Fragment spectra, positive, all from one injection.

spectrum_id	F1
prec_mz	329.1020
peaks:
peak 147.044 1.00 (C9H7O2+)
peak 119.049 0.39 (C8H7O+)
peak 91.054 0.18 (C7H7+)
peak 165.054 0.13 (C9H9O3+)
peak 148.047 0.12
peak 137.060 0.05 (C8H9O2+)
peak 120.052 0.03
peak 109.065 0.03
Result: Best ion formula, uncertain: C18H17O6+. (p = 0.77). It comes off at 749 s.

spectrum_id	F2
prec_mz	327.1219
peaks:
peak 147.044 1.00 (C9H7O2+)
peak 119.049 0.18 (C8H7O+)
peak 91.054 0.15 (C7H7+)
peak 137.059 0.13 (C8H9O2+)
peak 203.069 0.10
peak 165.054 0.09 (C9H9O3+)
peak 277.085 0.06 (C18H13O3+ (CH6O2 lost))
peak 309.110 0.05
peak 178.076 0.05
peak 175.075 0.04 (C11H11O2+)
peak 327.120 0.04 (precursor)
peak 294.087 0.04
peak 207.078 0.04
peak 267.103 0.04
peak 163.039 0.04
peak 234.989 0.03
peak 295.094 0.03
peak 153.055 0.03
peak 249.089 0.03
peak 107.050 0.03
peak 122.037 0.02
peak 125.060 0.02
peak 189.069 0.02
peak 177.057 0.02
peak 234.066 0.02
peak 148.047 0.02
peak 205.062 0.02
peak 272.050 0.02
peak 109.066 0.02
peak 115.054 0.02
Result: Likely formula C19H18O5 ([M+H]+, ion C19H19O5+). (p = 0.90). It comes off at 741 s.
Ranked candidates for C19H18O5 [M+H]+: O=C(C=Cc1ccc(O)cc1)CC(=O)CCc1ccc(O)c(O)c1 (in silico) 0.07; coniferyl p-coumarate, COc1cc(C=CCOC(=O)C=Cc2ccc(O)cc2)ccc1O 0.06; other 0.87

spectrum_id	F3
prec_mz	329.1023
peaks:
peak 147.044 1.00 (C9H7O2+)
peak 119.049 0.44 (C8H7O+)
peak 91.054 0.18 (C7H7+)
peak 165.054 0.13 (C9H9O3+)
peak 148.047 0.12
peak 137.059 0.04
peak 120.053 0.04
peak 109.065 0.02
Result: Best ion formula, uncertain: C18H17O6+. (p = 0.77). It comes off at 750 s.

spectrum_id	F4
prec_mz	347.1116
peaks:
peak 147.044 1.00 (C9H7O2+)
peak 119.049 0.22 (C8H7O+)
peak 91.055 0.10 (C7H7+)
peak 148.048 0.09
peak 183.065 0.06 (C9H11O4+)
peak 165.055 0.05 (C9H9O3+)
peak 137.060 0.04
peak 120.053 0.03
Result: Best ion formula, uncertain: C18H19O7+. Likely class: Cinnamic acids and derivatives. (p = 0.86). It comes off at 740 s.

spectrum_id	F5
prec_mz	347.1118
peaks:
peak 147.044 1.00 (C9H7O2+)
peak 119.049 0.25 (C8H7O+)
peak 91.054 0.10 (C7H7+)
peak 148.047 0.09
peak 183.066 0.07 (C9H11O4+)
peak 165.054 0.04 (C9H9O3+)
peak 137.060 0.03
Result: Best ion formula, uncertain: C18H19O7+. Likely class: Cinnamic acids and derivatives. (p = 0.86). It comes off at 741 s.

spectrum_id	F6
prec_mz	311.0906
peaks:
peak 147.044 1.00 (C9H7O2+)
peak 119.049 0.30 (C8H7O+)
peak 91.054 0.12 (C7H7+)
peak 148.047 0.09
Result: Best ion formula, uncertain: C18H15O5+. Another ion of the same compound would help confirm this. (p = 0.74). It comes off at 743 s.

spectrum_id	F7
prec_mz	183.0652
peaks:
peak 164.042 1.00
peak 150.026 0.93
peak 91.054 0.86 (C7H7+ (C2H4O4 lost))
peak 149.022 0.47
peak 107.050 0.46 (C7H7O+ (C2H4O3 lost))
peak 95.049 0.41 (C6H7O+ (C3H4O3 lost))
peak 105.046 0.39
peak 81.033 0.35 (C5H5O+)
peak 137.060 0.34 (C8H9O2+ (CH2O2 lost))
peak 165.053 0.32
peak 109.064 0.32 (C7H9O+ (C2H2O3 lost))
peak 81.070 0.31 (C6H9+)
peak 92.058 0.27
peak 136.046 0.24
peak 119.049 0.24 (C8H7O+ (CH2O2 + H2O lost))
peak 121.028 0.22 (C7H5O2+ (C2H6O2 lost))
peak 79.054 0.21 (C6H7+)
peak 135.044 0.21 (C8H7O2+ (CH4O2 lost))
peak 123.044 0.19 (C7H7O2+ (C2H4O2 lost))
peak 93.030 0.17
peak 53.038 0.15 (C4H5+)
peak 111.044 0.15 (C6H7O2+ (C3H4O2 lost))
peak 151.026 0.13
peak 65.039 0.12 (C5H5+)
peak 167.060 0.12
peak 82.037 0.11
peak 69.033 0.11 (C4H5O+)
peak 101.007 0.11
peak 106.048 0.11
peak 66.042 0.10
peak 97.065 0.10 (C6H9O+ (C3H2O3 lost))
peak 108.053 0.10
peak 139.077 0.09
peak 133.027 0.09
peak 123.081 0.09
peak 110.037 0.08
Result: Best ion formula, uncertain: C9H11O4+. (p = 0.81). It comes off at 742 s.

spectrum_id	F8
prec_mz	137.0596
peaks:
peak 122.036 1.00 (C7H6O2+•)
peak 137.060 0.85 (precursor)
peak 94.042 0.72 (C6H6O+•)
peak 79.021 0.37
peak 123.038 0.17
peak 105.035 0.12
peak 63.997 0.11
peak 51.022 0.10 (C4H3+ (C4H6O2 lost))
peak 131.973 0.10
peak 131.915 0.08
peak 117.958 0.08
peak 92.025 0.08
peak 80.020 0.07
peak 108.052 0.07
peak 58.065 0.07
peak 46.994 0.07
peak 68.955 0.06
peak 96.045 0.06
peak 60.045 0.06
peak 61.040 0.06
peak 121.088 0.06
peak 65.039 0.06 (C5H5+ (C3H4O2 lost))
peak 95.046 0.06
peak 106.963 0.06
peak 108.958 0.05
peak 118.065 0.04
Result: Best ion formula, uncertain: C8H9O2+. (p = 0.58). It comes off at 736 s.

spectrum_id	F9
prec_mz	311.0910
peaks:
peak 147.044 1.00 (C9H7O2+)
peak 119.049 0.35 (C8H7O+)
peak 91.054 0.15 (C7H7+)
peak 148.047 0.11
peak 120.053 0.03
Result: Best ion formula, uncertain: C18H15O5+. Another ion of the same compound would help confirm this. (p = 0.59). It comes off at 742 s.

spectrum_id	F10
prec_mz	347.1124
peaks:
peak 147.044 1.00 (C9H7O2+)
peak 119.049 0.33 (C8H7O+)
peak 148.047 0.13
peak 91.054 0.12 (C7H7+)
peak 183.065 0.11 (C9H11O4+)
peak 165.055 0.06 (C9H9O3+)
peak 137.060 0.05 (C8H9O2+)
peak 121.028 0.03
Result: Best ion formula, uncertain: C18H19O7+. Likely class: Cinnamic acids and derivatives. (p = 0.86). It comes off at 746 s.

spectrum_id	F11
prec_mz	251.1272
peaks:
peak 193.086 1.00 (C11H13O3+ (C3H6O lost))
peak 191.107 0.83 (C12H15O2+ (C2H4O2 lost))
peak 251.128 0.80 (precursor)
peak 151.076 0.66 (C9H11O2+)
peak 233.117 0.18 (C14H17O3+ (H2O lost))
peak 192.111 0.13
peak 105.070 0.10 (C8H9+)
peak 91.054 0.08 (C7H7+)
peak 194.089 0.08
peak 152.079 0.06
peak 173.097 0.06 (C12H13O+ (C2H6O3 lost))
peak 234.121 0.06
peak 149.095 0.06
peak 167.105 0.06
peak 163.074 0.06
peak 109.063 0.05
peak 147.081 0.05 (C10H11O+)
peak 85.028 0.05 (C4H5O2+)
peak 204.072 0.05
peak 107.048 0.05 (C7H7O+)
peak 109.099 0.05
peak 115.056 0.04
peak 139.110 0.04
peak 189.053 0.04
peak 179.068 0.04
peak 145.101 0.03
peak 153.068 0.03
peak 194.118 0.03
peak 119.085 0.03
peak 103.057 0.03
peak 108.957 0.03
peak 117.069 0.03
peak 118.030 0.03
peak 123.044 0.03
peak 171.013 0.03
peak 190.098 0.03
Result: Likely formula C14H18O4 ([M+H]+, ion C14H19O4+). (p = 0.81). It comes off at 740 s.
Ranked candidates for C14H18O4 [M+H]+: Cc1c(O)cc2c(c1C)OC(C)(CC(=O)O)CC2 0.20; COC(=O)C1(C)CCc2cc(O)c(C)c(C)c2O1 0.08; other 0.72

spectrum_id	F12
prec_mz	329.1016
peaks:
peak 147.044 1.00 (C9H7O2+)
peak 119.049 0.34 (C8H7O+)
peak 91.054 0.17 (C7H7+)
peak 148.047 0.09
peak 165.054 0.08 (C9H9O3+)
peak 120.052 0.05
peak 109.063 0.02
peak 137.059 0.02
Result: Best ion formula, uncertain: C18H17O6+. (p = 0.77). It comes off at 746 s.

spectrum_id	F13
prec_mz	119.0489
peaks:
peak 91.055 1.00 (C7H7+ (CO lost))
peak 119.049 0.25 (precursor)
peak 65.039 0.12 (C5H5+ (C3H2O lost))
peak 92.058 0.05
peak 63.023 0.03
peak 74.018 0.03
peak 105.046 0.03
peak 98.017 0.02
Result: Best ion formula, uncertain: C8H7O+. (p = 0.84). It comes off at 748 s.
Ranked candidates: Benzofuran, c1ccc2occc2c1 as [M+H]+ 0.14; Phenylacetic acid, O=C(O)Cc1ccccc1 as [M+H-H2O]+ 0.05; Isobenzofuran, c1ccc2cocc2c1 as [M+H]+ 0.03; other 0.78

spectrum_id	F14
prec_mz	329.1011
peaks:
peak 147.044 1.00 (C9H7O2+)
peak 119.049 0.35 (C8H7O+)
peak 91.054 0.15 (C7H7+)
peak 165.055 0.10 (C9H9O3+)
peak 148.048 0.09
peak 137.060 0.03
Result: Best ion formula, uncertain: C18H17O6+. (p = 0.77). It comes off at 745 s.

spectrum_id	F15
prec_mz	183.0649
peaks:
peak 164.042 1.00
peak 95.049 0.69 (C6H7O+ (C3H4O3 lost))
peak 91.054 0.57 (C7H7+ (C2H4O4 lost))
peak 105.044 0.54
peak 107.049 0.54 (C7H7O+ (C2H4O3 lost))
peak 119.049 0.46 (C8H7O+ (CH2O2 + H2O lost))
peak 81.033 0.44 (C5H5O+)
peak 150.026 0.41
peak 149.023 0.40 (C8H5O3+ (CH6O lost))
peak 109.066 0.35 (C7H9O+ (C2H2O3 lost))
peak 79.054 0.33 (C6H7+)
peak 137.060 0.30 (C8H9O2+ (CH2O2 lost))
peak 123.044 0.24 (C7H7O2+ (C2H4O2 lost))
peak 165.054 0.24 (C9H9O3+ (H2O lost))
peak 81.069 0.21 (C6H9+)
peak 121.031 0.20
peak 163.040 0.20
peak 83.049 0.19 (C5H7O+)
peak 135.043 0.16
peak 93.069 0.15 (C7H9+ (C2H2O4 lost))
peak 166.058 0.15
peak 147.044 0.15 (C9H7O2+ (2 H2O lost))
peak 92.057 0.13
peak 111.043 0.13
peak 67.055 0.12 (C5H7+)
peak 95.085 0.10 (C7H11+ (C2O4 lost))
peak 94.040 0.10
peak 137.029 0.10
peak 51.023 0.09 (C4H3+)
peak 120.052 0.09
peak 183.066 0.09 (precursor)
peak 124.049 0.09
peak 136.048 0.09
peak 93.030 0.08
peak 65.039 0.08 (C5H5+)
peak 66.044 0.08
Result: Likely formula C9H10O4 ([M+H]+, ion C9H11O4+). (p = 0.91). It comes off at 743 s.

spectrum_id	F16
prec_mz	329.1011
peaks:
peak 147.044 1.00 (C9H7O2+)
peak 119.049 0.32 (C8H7O+)
peak 91.055 0.14 (C7H7+)
peak 165.055 0.08 (C9H9O3+)
peak 148.048 0.08
peak 120.053 0.04
peak 137.060 0.03
peak 109.065 0.02
Result: Best ion formula, uncertain: C18H17O6+. (p = 0.77). It comes off at 744 s.

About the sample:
Organism: Stereospermum acuminatissimum
Study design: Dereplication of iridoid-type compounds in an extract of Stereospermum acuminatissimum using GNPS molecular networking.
Dataset: extraction of irridoids from stereospermum genus.
